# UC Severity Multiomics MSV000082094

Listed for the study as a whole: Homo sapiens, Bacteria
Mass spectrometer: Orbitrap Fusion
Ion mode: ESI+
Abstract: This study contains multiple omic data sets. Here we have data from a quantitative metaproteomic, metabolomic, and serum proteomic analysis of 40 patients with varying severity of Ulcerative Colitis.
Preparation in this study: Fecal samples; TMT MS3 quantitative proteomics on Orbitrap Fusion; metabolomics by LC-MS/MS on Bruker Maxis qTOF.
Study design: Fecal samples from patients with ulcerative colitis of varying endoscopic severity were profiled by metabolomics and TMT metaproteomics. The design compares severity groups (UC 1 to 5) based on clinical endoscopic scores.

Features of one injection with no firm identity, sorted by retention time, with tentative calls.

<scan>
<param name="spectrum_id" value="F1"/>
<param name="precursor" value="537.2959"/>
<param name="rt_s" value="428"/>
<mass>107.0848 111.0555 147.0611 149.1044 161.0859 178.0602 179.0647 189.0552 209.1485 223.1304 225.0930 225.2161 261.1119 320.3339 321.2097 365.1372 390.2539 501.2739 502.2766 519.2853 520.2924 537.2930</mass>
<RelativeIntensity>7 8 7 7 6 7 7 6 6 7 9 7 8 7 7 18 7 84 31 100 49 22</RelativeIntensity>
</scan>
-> Fragments with one fitting formula: 111.0555 C5H7N2O+, 107.0848 C8H11+.

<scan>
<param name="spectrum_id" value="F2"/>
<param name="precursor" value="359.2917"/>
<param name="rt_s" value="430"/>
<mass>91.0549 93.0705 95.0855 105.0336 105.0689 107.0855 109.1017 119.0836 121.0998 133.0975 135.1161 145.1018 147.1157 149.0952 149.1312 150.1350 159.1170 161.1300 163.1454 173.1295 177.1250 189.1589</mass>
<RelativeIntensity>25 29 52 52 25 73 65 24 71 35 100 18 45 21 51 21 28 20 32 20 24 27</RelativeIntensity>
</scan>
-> The ion is C24H39O2+. This scan alone may not settle the call. Estimated probability 0.98.
Peak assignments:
- m/z 159.1170 C12H15+
- m/z 149.1312 C11H17+
- m/z 149.0952 C10H13O+
- m/z 147.1157 C11H15+
- m/z 135.1161 C10H15+
- m/z 121.0998 C9H13+
- m/z 109.1017 C8H13+
- m/z 107.0855 C8H11+
- m/z 105.0689 C8H9+
- m/z 105.0336 C7H5O+
- m/z 95.0855 C7H11+
- m/z 93.0705 C7H9+
- m/z 91.0549 C7H7+

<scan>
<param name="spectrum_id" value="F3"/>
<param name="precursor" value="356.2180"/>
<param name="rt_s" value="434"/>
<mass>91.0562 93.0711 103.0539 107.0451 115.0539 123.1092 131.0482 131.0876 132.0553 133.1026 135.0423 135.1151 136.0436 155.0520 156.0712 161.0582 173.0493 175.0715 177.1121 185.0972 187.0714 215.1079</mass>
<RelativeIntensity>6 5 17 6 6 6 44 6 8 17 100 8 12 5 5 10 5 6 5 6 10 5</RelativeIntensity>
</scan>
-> Tentative composition C22H30NO3+. This scan alone may not settle the call. Some main peaks are unassigned, so the spectrum may be mixed.

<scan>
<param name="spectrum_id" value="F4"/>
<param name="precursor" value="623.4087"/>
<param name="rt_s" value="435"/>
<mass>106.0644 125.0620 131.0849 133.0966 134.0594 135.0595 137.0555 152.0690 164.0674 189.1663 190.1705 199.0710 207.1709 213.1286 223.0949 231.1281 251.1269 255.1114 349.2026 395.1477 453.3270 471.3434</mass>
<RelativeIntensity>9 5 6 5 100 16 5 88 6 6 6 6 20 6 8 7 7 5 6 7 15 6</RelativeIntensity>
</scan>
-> Fragments with one fitting formula: 131.0849 C10H11+, 106.0644 C7H8N+.

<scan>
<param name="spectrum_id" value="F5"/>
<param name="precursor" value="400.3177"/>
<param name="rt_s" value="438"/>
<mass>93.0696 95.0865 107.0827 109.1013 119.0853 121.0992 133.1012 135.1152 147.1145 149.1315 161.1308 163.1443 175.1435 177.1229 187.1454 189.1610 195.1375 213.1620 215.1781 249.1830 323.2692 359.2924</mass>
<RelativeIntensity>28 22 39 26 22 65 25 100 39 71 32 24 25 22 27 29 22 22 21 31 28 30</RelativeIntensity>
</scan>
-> Tentative composition C26H42NO2+. Another ion of the same compound would help confirm this. Some main peaks are unassigned, so the spectrum may be mixed.

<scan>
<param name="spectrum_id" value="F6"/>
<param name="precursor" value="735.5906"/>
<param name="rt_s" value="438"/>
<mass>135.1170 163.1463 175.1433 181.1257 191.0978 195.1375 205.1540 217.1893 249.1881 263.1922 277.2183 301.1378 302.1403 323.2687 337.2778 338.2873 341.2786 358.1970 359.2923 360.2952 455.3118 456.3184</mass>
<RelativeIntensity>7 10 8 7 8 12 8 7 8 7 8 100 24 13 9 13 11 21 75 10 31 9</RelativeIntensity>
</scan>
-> Tentative composition C48H79O5+. This scan alone may not settle the call. Some main peaks are unassigned, so the spectrum may be mixed.

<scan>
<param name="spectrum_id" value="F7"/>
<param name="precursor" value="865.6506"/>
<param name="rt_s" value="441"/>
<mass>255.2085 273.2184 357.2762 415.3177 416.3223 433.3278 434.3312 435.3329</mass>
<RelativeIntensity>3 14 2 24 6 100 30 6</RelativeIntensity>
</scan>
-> Tentative composition C54H89O8+. Another ion of the same compound would help confirm this.

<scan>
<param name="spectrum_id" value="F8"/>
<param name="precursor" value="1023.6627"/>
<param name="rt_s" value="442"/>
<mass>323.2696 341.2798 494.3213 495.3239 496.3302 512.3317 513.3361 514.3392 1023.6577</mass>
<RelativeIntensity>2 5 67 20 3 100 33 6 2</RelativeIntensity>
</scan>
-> Tentative composition C62H91N2O10+. Estimated probability 0.90.
Peak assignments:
- m/z 1023.6577 precursor
- m/z 512.3317 C38H42N+
- m/z 494.3213 C28H46O7+•
- m/z 341.2798 C19H37N2O3+

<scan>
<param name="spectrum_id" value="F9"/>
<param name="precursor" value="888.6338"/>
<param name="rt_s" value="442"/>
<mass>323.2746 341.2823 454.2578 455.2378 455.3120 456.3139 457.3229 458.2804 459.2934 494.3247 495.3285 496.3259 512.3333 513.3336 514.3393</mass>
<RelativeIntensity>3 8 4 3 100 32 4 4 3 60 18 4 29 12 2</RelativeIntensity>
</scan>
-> Tentative composition C54H88NaO8+. What was isolated is the M+1 isotope of that ion. Estimated probability 0.89.

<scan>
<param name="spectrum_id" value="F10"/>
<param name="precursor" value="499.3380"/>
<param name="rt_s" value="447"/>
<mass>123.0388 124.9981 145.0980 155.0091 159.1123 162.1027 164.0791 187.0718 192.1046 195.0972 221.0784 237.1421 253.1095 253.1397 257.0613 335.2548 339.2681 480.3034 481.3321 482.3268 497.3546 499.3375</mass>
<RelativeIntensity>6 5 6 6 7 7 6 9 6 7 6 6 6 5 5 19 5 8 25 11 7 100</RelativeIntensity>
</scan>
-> Fragments with one fitting formula: 159.1123 C7H15N2O2+.

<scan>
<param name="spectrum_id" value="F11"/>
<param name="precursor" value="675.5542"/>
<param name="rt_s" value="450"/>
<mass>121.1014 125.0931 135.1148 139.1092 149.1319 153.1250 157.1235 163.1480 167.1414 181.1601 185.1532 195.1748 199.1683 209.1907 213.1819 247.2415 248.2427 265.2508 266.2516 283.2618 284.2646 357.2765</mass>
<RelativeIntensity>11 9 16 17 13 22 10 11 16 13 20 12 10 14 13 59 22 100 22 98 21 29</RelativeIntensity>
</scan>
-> Fragments with one fitting formula: 163.1480 C12H19+, 149.1319 C11H17+, 121.1014 C9H13+.

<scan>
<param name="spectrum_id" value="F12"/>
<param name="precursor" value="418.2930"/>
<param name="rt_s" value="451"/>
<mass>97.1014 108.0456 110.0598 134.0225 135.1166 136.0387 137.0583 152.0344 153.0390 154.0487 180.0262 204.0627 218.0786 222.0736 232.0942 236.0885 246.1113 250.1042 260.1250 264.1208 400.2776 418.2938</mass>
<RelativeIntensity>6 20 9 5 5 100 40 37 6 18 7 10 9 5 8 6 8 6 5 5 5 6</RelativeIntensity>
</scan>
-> Tentative composition C25H40NO4+. This scan alone may not settle the call. Estimated probability 0.83.
Peak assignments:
- m/z 418.2938 precursor
- m/z 246.1113 C14H16NO3+
- m/z 154.0487 C7H8NO3+
- m/z 152.0344 C7H6NO3+
- m/z 136.0387 C7H6NO2+
- m/z 135.1166 C10H15+
- m/z 134.0225 C7H4NO2+
- m/z 110.0598 C6H8NO+
- m/z 97.1014 C7H13+

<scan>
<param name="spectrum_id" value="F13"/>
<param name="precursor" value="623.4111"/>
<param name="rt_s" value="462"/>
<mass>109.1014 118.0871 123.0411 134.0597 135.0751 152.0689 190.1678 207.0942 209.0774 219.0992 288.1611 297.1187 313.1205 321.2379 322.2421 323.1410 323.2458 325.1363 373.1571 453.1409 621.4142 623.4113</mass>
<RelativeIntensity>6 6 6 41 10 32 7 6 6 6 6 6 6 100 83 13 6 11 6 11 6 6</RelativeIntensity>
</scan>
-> Fragments with one fitting formula: 109.1014 C8H13+.

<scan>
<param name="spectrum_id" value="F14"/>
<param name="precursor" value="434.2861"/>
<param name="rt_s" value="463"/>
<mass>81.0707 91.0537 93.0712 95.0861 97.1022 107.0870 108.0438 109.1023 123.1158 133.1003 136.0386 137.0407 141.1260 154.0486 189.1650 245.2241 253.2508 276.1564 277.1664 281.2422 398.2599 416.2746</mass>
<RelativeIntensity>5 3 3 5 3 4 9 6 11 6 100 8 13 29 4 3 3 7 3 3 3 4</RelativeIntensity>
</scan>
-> The ion is C25H40NO5+. This scan alone may not settle the call. Estimated probability 0.93.
Peak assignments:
- m/z 154.0486 C7H8NO3+
- m/z 141.1260 C9H17O+
- m/z 136.0386 C7H6NO2+
- m/z 133.1003 C10H13+
- m/z 123.1158 C9H15+
- m/z 108.0438 C6H6NO+
- m/z 95.0861 C7H11+
Structure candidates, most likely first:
- 3-Nitrobenzyl 3-oxooctadecanoate, CCCCCCCCCCCCCCCC(=O)CC(=O)OCc1cccc([N+](=O)[O-])c1 as [M+H]+: 12%
- CC(=CCCC(C=O)=CCC(O)C1=CC(=O)OC1O)CCC1=C(C)CCCC1(C)C as [M+NH4]+: 5%
- not listed: 83%

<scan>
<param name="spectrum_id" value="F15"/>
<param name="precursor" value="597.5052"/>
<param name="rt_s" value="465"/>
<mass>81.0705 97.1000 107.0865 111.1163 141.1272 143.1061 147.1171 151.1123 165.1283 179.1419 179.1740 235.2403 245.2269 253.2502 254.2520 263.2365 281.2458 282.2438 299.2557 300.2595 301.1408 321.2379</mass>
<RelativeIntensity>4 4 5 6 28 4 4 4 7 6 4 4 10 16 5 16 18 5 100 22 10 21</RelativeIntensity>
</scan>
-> The ion is C36H69O6+. This scan alone may not settle the call.

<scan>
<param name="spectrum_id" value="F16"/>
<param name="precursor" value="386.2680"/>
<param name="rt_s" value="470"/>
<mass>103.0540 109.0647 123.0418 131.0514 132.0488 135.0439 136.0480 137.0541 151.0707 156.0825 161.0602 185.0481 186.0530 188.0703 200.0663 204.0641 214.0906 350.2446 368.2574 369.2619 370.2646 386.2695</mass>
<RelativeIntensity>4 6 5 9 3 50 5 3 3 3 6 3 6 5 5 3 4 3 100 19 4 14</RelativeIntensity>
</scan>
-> Tentative composition C24H36NO3+. This scan alone may not settle the call. Estimated probability 0.78.
Peak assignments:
- m/z 386.2695 precursor
- m/z 368.2574 C24H34NO2+ (H2O lost)
- m/z 188.0703 C11H10NO2+
- m/z 161.0602 C10H9O2+
- m/z 135.0439 C8H7O2+
- m/z 109.0647 C7H9O+
- m/z 103.0540 C8H7+

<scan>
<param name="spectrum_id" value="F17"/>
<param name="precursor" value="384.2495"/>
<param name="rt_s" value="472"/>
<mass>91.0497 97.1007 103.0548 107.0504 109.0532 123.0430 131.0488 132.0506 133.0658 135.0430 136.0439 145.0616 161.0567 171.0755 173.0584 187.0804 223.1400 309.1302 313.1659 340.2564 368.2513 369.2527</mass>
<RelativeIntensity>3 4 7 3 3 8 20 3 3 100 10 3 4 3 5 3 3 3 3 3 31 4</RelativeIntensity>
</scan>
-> The ion is C24H34NO3+. Likely class: Benzodioxoles. This scan alone may not settle the call. Estimated probability 0.98.
Peak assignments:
- m/z 173.0584 C11H9O2+
- m/z 135.0430 C8H7O2+
- m/z 131.0488 C9H7O+
- m/z 123.0430 C7H7O2+
- m/z 103.0548 C8H7+
- m/z 97.1007 C7H13+

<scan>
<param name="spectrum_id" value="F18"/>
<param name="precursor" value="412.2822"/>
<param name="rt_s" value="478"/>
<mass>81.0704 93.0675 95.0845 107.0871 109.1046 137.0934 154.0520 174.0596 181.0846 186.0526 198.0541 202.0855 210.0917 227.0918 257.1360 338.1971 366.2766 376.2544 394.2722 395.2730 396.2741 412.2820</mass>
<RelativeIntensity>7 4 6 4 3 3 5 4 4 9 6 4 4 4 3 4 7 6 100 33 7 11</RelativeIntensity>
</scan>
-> Tentative composition C26H38NO3+. Estimated probability 0.55.
Peak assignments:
- m/z 412.2820 precursor
- m/z 394.2722 C26H36NO2+ (H2O lost)
- m/z 366.2766 C25H36NO+ (CH2O2 lost)
- m/z 198.0541 C12H8NO2+
- m/z 181.0846 C10H13O3+
- m/z 95.0845 C7H11+
- m/z 81.0704 C6H9+
Structure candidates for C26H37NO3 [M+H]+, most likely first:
- Dysolenticin J, CC1(C)C(O)CCC2(C)C3CCC4(C)C(C5=CC(=O)NC5=O)CCC4(C)C3=CCC12: 15%
- not listed: 85%

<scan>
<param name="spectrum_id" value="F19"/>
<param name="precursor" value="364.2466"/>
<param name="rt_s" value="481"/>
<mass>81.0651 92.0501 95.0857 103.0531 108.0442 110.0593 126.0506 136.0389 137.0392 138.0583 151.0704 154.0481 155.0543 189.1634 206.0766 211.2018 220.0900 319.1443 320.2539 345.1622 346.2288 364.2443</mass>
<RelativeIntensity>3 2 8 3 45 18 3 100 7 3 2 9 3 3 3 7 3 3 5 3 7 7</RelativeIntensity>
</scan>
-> Fragments with one fitting formula: 108.0442 C6H6NO+, 95.0857 C7H11+. Formula candidates: C21H34NO4+, score 0.48.

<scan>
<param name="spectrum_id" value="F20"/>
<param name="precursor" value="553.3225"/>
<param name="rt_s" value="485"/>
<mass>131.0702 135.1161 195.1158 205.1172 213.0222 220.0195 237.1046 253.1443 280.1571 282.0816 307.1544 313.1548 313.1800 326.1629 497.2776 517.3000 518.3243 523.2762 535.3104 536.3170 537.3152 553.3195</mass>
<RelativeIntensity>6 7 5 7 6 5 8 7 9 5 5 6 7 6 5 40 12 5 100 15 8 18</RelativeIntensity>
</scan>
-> Fragments with one fitting formula: 135.1161 C10H15+, 131.0702 C6H11O3+.

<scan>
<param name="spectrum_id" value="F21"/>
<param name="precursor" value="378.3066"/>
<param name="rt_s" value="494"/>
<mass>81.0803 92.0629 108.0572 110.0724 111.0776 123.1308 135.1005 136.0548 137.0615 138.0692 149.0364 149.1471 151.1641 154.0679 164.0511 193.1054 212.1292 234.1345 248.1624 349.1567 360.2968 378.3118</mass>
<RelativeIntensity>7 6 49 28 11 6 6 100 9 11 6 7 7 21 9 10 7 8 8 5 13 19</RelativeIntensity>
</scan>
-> Losses from the precursor: H2O to 360.2968. Fragments with one fitting formula: 135.1005 C6H15O3+.

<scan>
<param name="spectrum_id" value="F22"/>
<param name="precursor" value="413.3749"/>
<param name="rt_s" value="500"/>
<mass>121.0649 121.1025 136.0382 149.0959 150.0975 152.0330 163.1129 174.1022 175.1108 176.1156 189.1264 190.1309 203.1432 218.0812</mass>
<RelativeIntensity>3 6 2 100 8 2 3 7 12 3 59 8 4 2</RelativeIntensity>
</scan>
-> [M+H-H2O]+ of C29H50O2; a weak lead is alpha-Tocopherol, Cc1c(C)c2c(c(C)c1O)CCC(C)(CCCC(C)CCCC(C)CCCC(C)C)O2 or something close to it. Estimated probability 0.60.
Peak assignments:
- m/z 203.1432 C14H19O+
- m/z 189.1264 C13H17O+
- m/z 175.1108 C12H15O+
- m/z 149.0959 C10H13O+
Structure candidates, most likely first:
- alpha-Tocopherol, Cc1c(C)c2c(c(C)c1O)CCC(C)(CCCC(C)CCCC(C)CCCC(C)C)O2 as [M+H-H2O]+: 60%
- 2,5,7,8-tetramethyl-2-(4,8,12-trimethyltridecyl)chromene, Cc1cc(C)c2c(c1C)OC(C)(CCCC(C)CCCC(C)CCCC(C)C)C=C2 as [M+H]+ (in silico): 4%
- 2-hexadecyl-2,5,7,8-tetramethyl-3,4-dihydrochromen-6-ol, CCCCCCCCCCCCCCCCC1(C)CCc2c(C)c(O)c(C)c(C)c2O1 as [M+H-H2O]+: 3%
- Cc1cc(C)c2c(c1C)OC(C)(CCCC(C)CCCC(C)CCCC(C)C)C(O)C2 as [M+H-H2O]+: 3%
- Cc1c(C)c2c(c(C)c1O)CC(C)(CCCC(C)CCCC(C)CCCC(C)C)OC2 as [M+H-H2O]+: 3%
- not listed: 27%
